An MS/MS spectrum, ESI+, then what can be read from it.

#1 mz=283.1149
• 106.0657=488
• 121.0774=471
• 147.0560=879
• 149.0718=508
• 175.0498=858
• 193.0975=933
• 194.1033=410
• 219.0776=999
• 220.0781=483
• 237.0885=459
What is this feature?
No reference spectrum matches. No confident formula. Eluted at 209 s.

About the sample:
Instrument: maXis
Run type: blank
Method: C18 reversed phase, positive mode, LC-MS/MS, maXis Impact
Data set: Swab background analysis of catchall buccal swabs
Keywords: Swab background
Accession: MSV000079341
